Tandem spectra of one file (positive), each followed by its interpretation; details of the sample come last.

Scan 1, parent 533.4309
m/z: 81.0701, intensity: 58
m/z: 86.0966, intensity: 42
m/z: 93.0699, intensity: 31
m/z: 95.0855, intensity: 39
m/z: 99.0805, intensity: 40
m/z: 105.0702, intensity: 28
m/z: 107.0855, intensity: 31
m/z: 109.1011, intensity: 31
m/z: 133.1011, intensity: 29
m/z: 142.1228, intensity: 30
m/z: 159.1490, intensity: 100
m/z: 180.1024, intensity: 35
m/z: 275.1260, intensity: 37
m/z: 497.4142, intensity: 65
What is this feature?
Best ion formula, uncertain: C32H57N2O4+. Observed at 5.6 min.
Peak assignments: 81.0701 = C6H9+ | 86.0966 = C5H12N+ | 93.0699 = C7H9+ | 95.0855 = C7H11+ | 99.0805 = C6H11O+ | 105.0702 = C8H9+ | 107.0855 = C8H11+ | 109.1011 = C8H13+ | 133.1011 = C10H13+ | 142.1228 = C8H16NO+ | 159.1490 = C8H19N2O+ | 180.1024 = C10H14NO2+

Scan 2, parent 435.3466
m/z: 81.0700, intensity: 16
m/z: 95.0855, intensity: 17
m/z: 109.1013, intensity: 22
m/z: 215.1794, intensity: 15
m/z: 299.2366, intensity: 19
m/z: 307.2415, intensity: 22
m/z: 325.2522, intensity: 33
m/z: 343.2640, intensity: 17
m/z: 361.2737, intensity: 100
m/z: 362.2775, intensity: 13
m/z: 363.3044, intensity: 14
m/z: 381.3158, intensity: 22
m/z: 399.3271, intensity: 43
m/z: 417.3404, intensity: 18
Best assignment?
Likely formula C27H46O4 ([M+H]+, ion C27H47O4+). Observed at 5.6 min.
Peak assignments: 81.0700 = C6H9+ | 95.0855 = C7H11+ | 109.1013 = C8H13+ | 215.1794 = C16H23+ | 361.2737 = C23H37O3+ (C4H10O lost) | 363.3044 = C27H39+ (H8O4 lost) | 381.3158 = C27H41O+ (3 H2O lost) | 399.3271 = C27H43O2+ (2 H2O lost)

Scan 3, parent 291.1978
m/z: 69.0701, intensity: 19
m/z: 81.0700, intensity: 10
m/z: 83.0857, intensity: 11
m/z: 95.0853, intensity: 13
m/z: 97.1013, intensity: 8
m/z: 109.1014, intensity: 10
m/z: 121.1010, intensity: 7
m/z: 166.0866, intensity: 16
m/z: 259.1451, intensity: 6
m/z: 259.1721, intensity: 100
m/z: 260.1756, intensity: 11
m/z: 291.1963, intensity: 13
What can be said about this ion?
Precursor loses CH4O to 259.1721. Fragments with one fitting formula: 97.1013 C7H13+, 83.0857 C6H11+, 81.0700 C6H9+, 69.0701 C5H9+. Tentative formulas, best first: C15H31O3S+ (81% of fragment height). Observed at 5.6 min.

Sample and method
Organism: Homo sapiens
MS platform: Q Exactive
Sample metadata: material: stool; treatment: stored dry (no buffer); method: C18 RP UHPLC positive, Q Exactive
Dataset: Neurogerm Core buffer-stored samples.
Accession: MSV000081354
